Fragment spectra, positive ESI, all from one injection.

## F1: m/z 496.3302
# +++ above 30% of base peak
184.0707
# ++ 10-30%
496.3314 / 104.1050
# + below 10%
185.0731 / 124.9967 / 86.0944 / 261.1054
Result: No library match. No formula scored well. It comes off at 6.5 min.

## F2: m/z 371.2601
# +++ above 30% of base peak
147.1177 [C11H15+] / 325.2548 [C23H33O+ loss of CH2O2] / 145.1022 [C11H13+] / 199.1494 [C15H19+]
# ++ 10-30%
307.2444 [C23H31+ loss of CH2O2 + H2O] / 213.1656 [C16H21+] / 159.1182 [C12H15+] / 211.1503 [C16H19+] / 161.1333 [C12H17+] / 353.2495 [C24H33O2+ loss of H2O] / 197.1334 [C15H17+] / 133.1020 [C10H13+] / 326.2579 / 119.0865 [C9H11+]
Result: Composition C24H35O3+; not identified further. Likely class: Steroids and steroid derivatives. A better scan would help confirm this. It comes off at 5.7 min.

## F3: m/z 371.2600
# +++ above 30% of base peak
147.1180 [C11H15+] / 325.2545 [C23H33O+ loss of CH2O2] / 145.1021 [C11H13+] / 199.1494 [C15H19+]
# ++ 10-30%
307.2440 [C23H31+ loss of CH2O2 + H2O] / 213.1651 [C16H21+] / 353.2497 [C24H33O2+ loss of H2O] / 161.1334 [C12H17+] / 159.1175 [C12H15+] / 197.1332 [C15H17+] / 211.1497 [C16H19+] / 326.2583 / 133.1023 [C10H13+] / 157.1013 [C12H13+]
Result: Composition C24H35O3+; not identified further. Likely class: Steroids and steroid derivatives. A better scan would help confirm this. It comes off at 5.7 min.

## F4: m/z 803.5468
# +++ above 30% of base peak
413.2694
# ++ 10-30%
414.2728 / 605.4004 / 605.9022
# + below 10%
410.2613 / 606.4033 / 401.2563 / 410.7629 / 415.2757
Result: Composition C48H76NaO8+; not identified further. A better scan would help confirm this. It comes off at 5.6 min.

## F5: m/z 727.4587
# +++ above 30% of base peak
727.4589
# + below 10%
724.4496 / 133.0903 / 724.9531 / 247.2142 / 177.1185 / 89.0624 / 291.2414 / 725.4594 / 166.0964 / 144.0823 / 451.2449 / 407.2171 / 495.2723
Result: Ion formula probably C37H68NaO12+. This ion alone may not settle the call. It comes off at 6.9 min.

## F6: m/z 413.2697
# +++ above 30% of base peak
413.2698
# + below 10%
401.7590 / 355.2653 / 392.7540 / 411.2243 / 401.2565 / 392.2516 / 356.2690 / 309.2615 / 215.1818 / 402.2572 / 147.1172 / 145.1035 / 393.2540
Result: Composition C24H38NaO4+; not identified further. A better scan would help confirm this. It comes off at 5.6 min.

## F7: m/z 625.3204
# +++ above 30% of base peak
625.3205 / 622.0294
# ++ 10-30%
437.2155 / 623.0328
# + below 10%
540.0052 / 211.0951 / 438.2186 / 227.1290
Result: Composition C30H50NaO12+; not identified further. This ion alone may not settle the call. It comes off at 5.8 min.

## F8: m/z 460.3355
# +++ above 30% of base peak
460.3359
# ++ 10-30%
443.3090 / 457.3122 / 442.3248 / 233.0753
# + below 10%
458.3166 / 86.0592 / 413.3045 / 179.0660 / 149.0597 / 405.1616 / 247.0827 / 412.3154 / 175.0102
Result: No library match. No formula scored well. Mass differences fit NH3 to 443.3090, H2O to 442.3248. Fragments with one fitting formula: 86.0592 C4H8NO+. It comes off at 6.3 min.

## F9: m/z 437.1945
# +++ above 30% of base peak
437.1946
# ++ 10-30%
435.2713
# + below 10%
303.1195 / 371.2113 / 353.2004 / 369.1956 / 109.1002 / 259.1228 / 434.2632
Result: Ion formula probably C24H30NaO6+. A better scan would help confirm this. It comes off at 5.8 min.

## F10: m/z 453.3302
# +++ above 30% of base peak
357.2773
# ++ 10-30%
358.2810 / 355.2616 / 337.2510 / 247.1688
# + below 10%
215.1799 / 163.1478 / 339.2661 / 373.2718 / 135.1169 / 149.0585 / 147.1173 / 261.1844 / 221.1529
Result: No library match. Ranked ion formulas (unconfirmed): C25H45N2O5+ (score 0.11, explains 100%). It comes off at 6.0 min.

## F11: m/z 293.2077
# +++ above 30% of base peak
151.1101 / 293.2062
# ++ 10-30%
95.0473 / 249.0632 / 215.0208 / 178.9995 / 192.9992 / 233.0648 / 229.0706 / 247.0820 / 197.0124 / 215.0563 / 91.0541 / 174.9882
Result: Ion formula probably C16H30NaO3+. A better scan would help confirm this. It comes off at 6.3 min.

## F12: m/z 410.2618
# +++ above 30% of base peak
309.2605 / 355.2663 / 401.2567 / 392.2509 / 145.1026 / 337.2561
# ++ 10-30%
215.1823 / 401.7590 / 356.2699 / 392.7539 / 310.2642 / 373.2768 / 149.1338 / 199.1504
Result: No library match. No formula scored well. Mass differences fit H2O to 392.2509. Fragments with one fitting formula: 149.1338 C11H17+. It comes off at 5.6 min.

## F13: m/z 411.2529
# +++ above 30% of base peak
411.2528 [C24H36NaO4+ precursor]
# + below 10%
309.2599 [C23H33+] / 355.2647 / 147.1175 [C11H15+] / 409.2547 / 145.1022 [C11H13+] / 325.2544 / 199.1493 [C15H19+] / 400.2476 / 215.1810 [C16H23+] / 337.2533 / 310.2635 / 149.1338 [C11H17+] / 409.2094
Result: Ion formula probably C24H36NaO4+. It comes off at 5.7 min.
Ranked candidates for C24H36O4 [M+Na]+: 3,12-Diketocholanic acid, CC(CCC(=O)O)C1CCC2C3CCC4CC(=O)CCC4(C)C3CC(=O)C12C: 38% | 3,7-Diketocholanic acid, CC(CCC(=O)O)C1CCC2C3C(=O)CC4CC(=O)CCC4(C)C3CCC12C: 9% | not listed: 53%

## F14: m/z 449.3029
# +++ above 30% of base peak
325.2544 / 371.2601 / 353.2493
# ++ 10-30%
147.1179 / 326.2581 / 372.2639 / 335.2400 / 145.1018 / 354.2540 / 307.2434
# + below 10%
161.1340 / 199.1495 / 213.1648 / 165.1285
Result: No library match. Ranked ion formulas (unconfirmed): C30H41O3+ (score 0.30, explains 100%); C25H41N2O5+ (score 0.11, explains 100%). It comes off at 5.7 min.

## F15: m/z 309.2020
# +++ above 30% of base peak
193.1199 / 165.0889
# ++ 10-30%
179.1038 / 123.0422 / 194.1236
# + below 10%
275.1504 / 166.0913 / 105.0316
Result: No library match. Ranked ion formulas (unconfirmed): C13H29N2O6+ (score 0.25, explains 63%). It comes off at 6.4 min.

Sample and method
Source: Homo sapiens
Instrument: impact
Method: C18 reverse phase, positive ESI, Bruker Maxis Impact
Extract: methanol-water (1:1)
Material: feces
Clinical group: healthy
Data set: SEED Grants - - Fecal
Keywords: GNPS, SEED Grants, Metabolomics, Fecal
